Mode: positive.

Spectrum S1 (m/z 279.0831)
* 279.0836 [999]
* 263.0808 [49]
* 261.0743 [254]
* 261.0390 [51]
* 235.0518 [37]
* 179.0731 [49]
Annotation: Ion formula probably C12H16NaO6+. This scan alone may not settle the call. Confidence 0.75. Eluted at 2.7 min.
Peak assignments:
279.0836: C12H16NaO6+ precursor
261.0743: C12H14NaO5+ (loss of H2O)

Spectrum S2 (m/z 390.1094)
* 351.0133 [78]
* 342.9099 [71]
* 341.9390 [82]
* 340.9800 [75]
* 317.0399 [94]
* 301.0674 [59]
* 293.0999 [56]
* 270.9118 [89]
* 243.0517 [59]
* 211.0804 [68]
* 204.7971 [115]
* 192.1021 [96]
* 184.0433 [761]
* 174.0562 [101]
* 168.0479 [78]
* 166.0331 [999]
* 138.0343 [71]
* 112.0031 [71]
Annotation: [M+H]+ of C18H19N3O5S; probably cefprozil, CC=CC1=C(C(=O)O)N2C(=O)C(NC(=O)C(N)c3ccc(O)cc3)C2SC1 or a near isomer. Likely class: Lactams. Confidence 0.71. Eluted at 2.7 min.
Peak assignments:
211.0804: C11H15O2S+
192.1021: C11H14NO2+
184.0433: C8H10NO2S+
174.0562: C10H8NO2+
168.0479: C8H10NOS+
166.0331: C8H8NOS+
112.0031: C4H2NO3+
Chance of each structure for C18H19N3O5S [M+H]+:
cefprozil, CC=CC1=C(C(=O)O)N2C(=O)C(NC(=O)C(N)c3ccc(O)cc3)C2SC1, p=0.71
C=CCC1=C(C(=O)O)N2C(=O)C(NC(=O)C(N)c3ccc(O)cc3)C2SC1, p=0.09
not listed, p=0.20

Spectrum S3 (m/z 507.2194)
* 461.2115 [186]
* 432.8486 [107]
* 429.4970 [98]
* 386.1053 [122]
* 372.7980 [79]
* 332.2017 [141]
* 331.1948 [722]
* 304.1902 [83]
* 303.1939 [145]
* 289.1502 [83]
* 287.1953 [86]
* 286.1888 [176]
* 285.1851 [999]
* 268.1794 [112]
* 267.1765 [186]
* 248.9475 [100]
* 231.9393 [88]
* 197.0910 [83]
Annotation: Ion formula probably C26H35O10+. This scan alone may not settle the call. Confidence 0.88. Eluted at 3.6 min.
Peak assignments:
303.1939: C19H27O3+
285.1851: C19H25O2+
267.1765: C19H23O+

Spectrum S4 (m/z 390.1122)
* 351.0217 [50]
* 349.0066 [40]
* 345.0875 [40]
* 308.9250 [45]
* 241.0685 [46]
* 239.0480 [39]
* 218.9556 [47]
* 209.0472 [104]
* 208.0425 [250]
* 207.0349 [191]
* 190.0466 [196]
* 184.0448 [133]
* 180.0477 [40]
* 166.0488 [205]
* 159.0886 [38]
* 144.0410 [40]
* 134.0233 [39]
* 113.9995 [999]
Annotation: [M+H]+ of C18H19N3O5S; probably cefprozil, CC=CC1=C(C(=O)O)N2C(=O)C(NC(=O)C(N)c3ccc(O)cc3)C2SC1 or a near isomer. Likely class: Lactams. Confidence 0.86. Eluted at 2.2 min.
Peak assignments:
345.0875: C17H17N2O4S+ (loss of CH3NO)
241.0685: C15H13OS+
208.0425: C10H10NO2S+
190.0466: C5H8N3O5+
184.0448: C8H10NO2S+
180.0477: C9H10NOS+
166.0488: C8H8NO3+
144.0410: C4H6N3O3+
113.9995: C4H4NOS+
Chance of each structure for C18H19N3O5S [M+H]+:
cefprozil, CC=CC1=C(C(=O)O)N2C(=O)C(NC(=O)C(N)c3ccc(O)cc3)C2SC1, p=0.86
CCC1OC(=O)C2=C1CSC1C(NC(=O)C(N)c3ccc(O)cc3)C(=O)N21, p=0.03
not listed, p=0.11

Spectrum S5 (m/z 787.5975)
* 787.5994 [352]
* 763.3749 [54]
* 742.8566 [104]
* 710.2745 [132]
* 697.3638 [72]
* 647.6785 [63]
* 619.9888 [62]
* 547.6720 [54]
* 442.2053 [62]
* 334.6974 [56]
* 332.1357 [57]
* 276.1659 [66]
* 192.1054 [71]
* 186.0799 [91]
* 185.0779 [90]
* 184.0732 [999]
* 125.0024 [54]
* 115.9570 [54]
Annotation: Ion C43H84N2O8P+, likely [M+NH4]+ of C43H80NO8P; structure open. Confidence 0.75. Eluted at 4.4 min.
Peak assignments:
787.5994: C43H84N2O8P+ precursor
184.0732: C5H15NO4P+

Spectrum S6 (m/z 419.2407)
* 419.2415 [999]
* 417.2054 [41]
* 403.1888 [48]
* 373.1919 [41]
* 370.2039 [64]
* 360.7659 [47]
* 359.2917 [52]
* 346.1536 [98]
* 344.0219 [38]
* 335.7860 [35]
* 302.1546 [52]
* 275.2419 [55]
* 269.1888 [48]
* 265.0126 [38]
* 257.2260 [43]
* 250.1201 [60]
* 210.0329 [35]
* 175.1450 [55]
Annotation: Ion formula C23H32N4NaO2+; adduct and structure open. Another ion of the same compound would help confirm this. Eluted at 4.0 min.

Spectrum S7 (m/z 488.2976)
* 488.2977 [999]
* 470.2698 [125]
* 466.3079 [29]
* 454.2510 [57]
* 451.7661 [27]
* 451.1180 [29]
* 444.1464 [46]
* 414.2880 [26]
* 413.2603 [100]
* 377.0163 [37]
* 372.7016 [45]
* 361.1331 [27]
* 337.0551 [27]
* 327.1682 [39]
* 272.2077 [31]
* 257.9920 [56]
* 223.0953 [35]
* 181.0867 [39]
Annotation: Ion formula probably C26H43NNaO6+. This scan alone may not settle the call. Eluted at 3.4 min.

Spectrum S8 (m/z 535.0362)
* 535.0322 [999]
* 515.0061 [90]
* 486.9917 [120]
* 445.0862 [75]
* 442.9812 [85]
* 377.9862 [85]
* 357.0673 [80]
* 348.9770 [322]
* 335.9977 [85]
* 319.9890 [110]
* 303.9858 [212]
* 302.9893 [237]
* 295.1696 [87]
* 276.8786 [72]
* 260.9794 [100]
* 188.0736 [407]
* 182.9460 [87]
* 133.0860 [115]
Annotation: Ranked ion formulas (unconfirmed): C14H21N2O16P2+ 0.22. Eluted at 3.2 min.

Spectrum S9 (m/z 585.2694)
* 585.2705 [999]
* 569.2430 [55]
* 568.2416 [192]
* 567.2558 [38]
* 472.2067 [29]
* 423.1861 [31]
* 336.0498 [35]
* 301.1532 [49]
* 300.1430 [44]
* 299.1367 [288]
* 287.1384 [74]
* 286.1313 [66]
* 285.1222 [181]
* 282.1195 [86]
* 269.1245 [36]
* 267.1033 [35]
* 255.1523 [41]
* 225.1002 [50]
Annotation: Ion formula probably C33H37N4O6+. Likely class: Tetrapyrroles and derivatives. Confidence 0.86. Eluted at 3.4 min.
Peak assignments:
585.2705: C33H37N4O6+ precursor
568.2416: C33H34N3O6+ (loss of NH3)
567.2558: C33H35N4O5+ (loss of H2O)
336.0498: C18H10NO6+
269.1245: C11H17N4O4+
267.1033: C17H15O3+
255.1523: C9H23N2O6+
Chance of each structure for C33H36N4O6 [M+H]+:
C=Cc1c(Cc2[nH]c(C=c3[nH]c(O)c(CCC(=O)O)c3=C)c(C)c2C=C)[nH]c(C=c2[nH]c(O)c(CCC(=O)O)c2=C)c1C, p=0.06
C=Cc1c(O)[nH]c(=Cc2[nH]c(Cc3[nH]c(C=c4[nH]c(O)c(C=C)c4=C)c(C)c3CCC(=O)O)c(CCC(=O)O)c2C)c1=C, p=0.06
C=C=c1c(C)c(O)[nH]c1=Cc1[nH]c(Cc2[nH]c(C=c3[nH]c(O)c(C)c3=C=C)c(C)c2CCC(=O)O)c(CCC(=O)O)c1C, p=0.04
not listed, p=0.84

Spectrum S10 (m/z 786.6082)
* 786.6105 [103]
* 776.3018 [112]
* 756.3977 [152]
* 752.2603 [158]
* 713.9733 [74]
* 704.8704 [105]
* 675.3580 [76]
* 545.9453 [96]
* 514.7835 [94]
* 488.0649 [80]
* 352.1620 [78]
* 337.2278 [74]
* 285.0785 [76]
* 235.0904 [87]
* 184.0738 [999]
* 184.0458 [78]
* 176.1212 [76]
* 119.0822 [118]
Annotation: Ion formula probably C44H85NO8P+. Likely class: Glycerophospholipids. This scan alone may not settle the call. Confidence 0.89. Eluted at 4.2 min.

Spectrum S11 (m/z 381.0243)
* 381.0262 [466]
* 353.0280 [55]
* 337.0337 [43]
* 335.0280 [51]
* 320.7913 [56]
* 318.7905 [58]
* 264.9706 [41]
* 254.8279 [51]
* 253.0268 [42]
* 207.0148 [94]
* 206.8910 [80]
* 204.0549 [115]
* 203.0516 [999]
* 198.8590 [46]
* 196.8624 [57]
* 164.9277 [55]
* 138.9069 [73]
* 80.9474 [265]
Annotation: Ion formula probably C14H14N4O3PS2+. Eluted at 0.2 min.

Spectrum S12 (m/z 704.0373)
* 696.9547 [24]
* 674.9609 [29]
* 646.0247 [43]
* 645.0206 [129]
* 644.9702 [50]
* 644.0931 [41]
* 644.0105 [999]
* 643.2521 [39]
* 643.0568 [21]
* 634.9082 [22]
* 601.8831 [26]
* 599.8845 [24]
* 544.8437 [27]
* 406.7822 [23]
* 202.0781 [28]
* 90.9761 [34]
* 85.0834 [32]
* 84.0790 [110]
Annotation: Losses from the precursor: C2H4O2 to 644.0105. Fragments with one fitting formula: 84.0790 C5H10N+. Eluted at 1.2 min.

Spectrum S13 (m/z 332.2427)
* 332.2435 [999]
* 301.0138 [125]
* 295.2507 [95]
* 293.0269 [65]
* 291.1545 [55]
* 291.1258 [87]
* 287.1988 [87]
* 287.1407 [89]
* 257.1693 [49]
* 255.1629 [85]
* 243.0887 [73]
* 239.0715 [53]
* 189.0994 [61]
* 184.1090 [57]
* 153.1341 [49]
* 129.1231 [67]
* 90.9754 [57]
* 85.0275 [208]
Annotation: Ion formula probably C17H34NO5+. Another ion of the same compound would help confirm this. Eluted at 3.1 min.

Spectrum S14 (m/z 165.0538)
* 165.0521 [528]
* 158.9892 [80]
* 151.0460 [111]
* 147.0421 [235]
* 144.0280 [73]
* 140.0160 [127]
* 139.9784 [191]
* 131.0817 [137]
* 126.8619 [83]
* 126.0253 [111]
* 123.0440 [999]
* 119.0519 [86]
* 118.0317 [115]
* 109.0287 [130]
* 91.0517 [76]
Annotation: Losses from the precursor: H2O to 147.0421, C2H2O to 123.0440. Ranked ion formulas (unconfirmed): C9H9O3+ 0.27. Eluted at 0.4 min.

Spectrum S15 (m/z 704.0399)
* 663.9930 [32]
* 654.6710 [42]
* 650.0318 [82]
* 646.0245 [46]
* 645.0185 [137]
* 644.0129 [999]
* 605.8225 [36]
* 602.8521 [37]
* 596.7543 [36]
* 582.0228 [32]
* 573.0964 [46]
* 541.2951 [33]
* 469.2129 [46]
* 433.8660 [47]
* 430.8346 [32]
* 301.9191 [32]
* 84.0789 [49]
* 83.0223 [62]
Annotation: Losses from the precursor: C2H4O2 to 644.0129. Fragments with one fitting formula: 83.0223 C3H3N2O+. Eluted at 2.1 min.

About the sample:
Source: Homo sapiens
Mass spectrometer: maXis
Study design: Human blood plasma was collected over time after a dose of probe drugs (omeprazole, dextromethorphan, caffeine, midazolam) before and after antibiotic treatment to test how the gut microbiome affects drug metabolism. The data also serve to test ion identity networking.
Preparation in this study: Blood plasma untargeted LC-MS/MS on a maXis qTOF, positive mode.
This injection: method: LC-MS/MS positive mode maXis; treatment: probe drugs (omeprazole, dextromethorphan, caffeine, midazolam); time: 030 min after dosing; material: blood plasma; clinical group: after antibiotics
Dataset: INN - Drug Metabolism Blood
